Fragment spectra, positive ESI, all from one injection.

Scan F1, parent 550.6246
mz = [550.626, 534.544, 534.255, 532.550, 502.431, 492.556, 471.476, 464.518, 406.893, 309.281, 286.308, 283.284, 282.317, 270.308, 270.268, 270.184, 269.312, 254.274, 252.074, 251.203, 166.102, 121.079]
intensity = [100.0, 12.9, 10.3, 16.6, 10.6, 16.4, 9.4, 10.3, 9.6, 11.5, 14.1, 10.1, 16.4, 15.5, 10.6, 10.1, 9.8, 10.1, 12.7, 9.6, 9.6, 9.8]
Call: Best ion formula, uncertain: C38H80N+. This scan alone may not settle the call. Much of the strong signal is not assigned to this ion. Elutes at 9.8 min.

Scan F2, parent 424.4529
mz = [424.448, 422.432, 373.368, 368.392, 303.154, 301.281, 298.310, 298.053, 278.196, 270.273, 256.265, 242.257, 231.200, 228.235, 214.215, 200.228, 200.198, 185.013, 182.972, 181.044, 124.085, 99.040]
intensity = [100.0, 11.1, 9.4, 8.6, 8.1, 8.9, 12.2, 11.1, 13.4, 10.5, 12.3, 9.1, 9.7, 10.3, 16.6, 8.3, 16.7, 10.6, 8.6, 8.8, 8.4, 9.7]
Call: Best ion formula, uncertain: C28H58NO+. This scan alone may not settle the call. Elutes at 10.8 min.

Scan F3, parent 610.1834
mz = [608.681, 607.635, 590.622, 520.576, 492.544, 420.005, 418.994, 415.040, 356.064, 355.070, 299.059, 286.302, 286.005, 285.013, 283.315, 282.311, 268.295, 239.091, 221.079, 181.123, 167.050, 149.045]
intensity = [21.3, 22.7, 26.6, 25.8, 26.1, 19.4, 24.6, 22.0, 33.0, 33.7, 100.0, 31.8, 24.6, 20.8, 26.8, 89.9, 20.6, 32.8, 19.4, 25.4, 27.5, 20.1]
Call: Reads as siloxane background ion. This scan alone may not settle the call. Confidence 0.92. Elutes at 10.8 min.

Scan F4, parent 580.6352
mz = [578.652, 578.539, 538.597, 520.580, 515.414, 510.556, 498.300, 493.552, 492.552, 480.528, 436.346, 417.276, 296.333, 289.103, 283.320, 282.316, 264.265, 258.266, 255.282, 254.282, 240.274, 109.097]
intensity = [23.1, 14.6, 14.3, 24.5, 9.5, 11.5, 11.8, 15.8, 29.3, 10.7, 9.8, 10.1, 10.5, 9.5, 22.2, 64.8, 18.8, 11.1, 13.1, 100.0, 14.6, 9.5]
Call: Best ion formula, uncertain: C39H82NO+. This scan alone may not settle the call. Elutes at 10.8 min.

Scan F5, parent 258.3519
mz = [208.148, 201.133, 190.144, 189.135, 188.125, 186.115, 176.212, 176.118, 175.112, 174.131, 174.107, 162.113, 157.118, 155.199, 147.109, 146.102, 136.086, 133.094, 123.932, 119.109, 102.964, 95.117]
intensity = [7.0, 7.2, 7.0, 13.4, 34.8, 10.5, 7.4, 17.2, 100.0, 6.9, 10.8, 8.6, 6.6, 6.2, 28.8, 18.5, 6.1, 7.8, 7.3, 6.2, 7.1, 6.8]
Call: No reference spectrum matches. No formula scored well. Elutes at 11.2 min.

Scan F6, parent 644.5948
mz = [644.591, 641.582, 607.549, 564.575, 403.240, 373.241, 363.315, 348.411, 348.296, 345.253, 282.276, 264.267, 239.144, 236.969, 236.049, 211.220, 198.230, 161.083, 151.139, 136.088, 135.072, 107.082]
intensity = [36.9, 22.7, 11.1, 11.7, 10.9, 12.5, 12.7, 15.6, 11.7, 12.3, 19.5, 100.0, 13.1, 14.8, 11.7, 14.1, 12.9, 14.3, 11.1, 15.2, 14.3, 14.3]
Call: Best ion formula, uncertain: C40H79NNaO3+. This ion alone may not settle the call. Elutes at 12.5 min.

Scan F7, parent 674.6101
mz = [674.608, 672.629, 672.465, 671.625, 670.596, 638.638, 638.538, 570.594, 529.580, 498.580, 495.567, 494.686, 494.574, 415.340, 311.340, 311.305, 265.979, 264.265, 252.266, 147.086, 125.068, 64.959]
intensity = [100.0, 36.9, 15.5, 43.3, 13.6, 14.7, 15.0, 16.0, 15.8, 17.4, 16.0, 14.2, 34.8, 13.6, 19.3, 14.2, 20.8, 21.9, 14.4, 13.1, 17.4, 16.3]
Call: Best ion formula, uncertain: C41H81NNaO4+. This ion alone may not settle the call. Elutes at 12.8 min.

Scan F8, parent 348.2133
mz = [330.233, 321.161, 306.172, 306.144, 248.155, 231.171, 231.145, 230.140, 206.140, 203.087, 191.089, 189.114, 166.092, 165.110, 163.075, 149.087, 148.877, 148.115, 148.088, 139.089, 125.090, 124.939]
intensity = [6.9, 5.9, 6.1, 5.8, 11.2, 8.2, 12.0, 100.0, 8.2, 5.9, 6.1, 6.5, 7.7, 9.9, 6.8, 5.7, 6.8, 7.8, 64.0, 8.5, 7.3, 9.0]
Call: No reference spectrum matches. Ranked ion formulas (unconfirmed): C15H30N3O6+ (56% of fragment height). Elutes at 13.1 min.

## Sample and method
Source given for the study: Pseudomonas aeruginosa group
Acquired on: maXis
Health: cystic fibrosis
Setting: pH 6
Material: sputum culture in artificial CF medium
Data set: WinCF pH Experiments
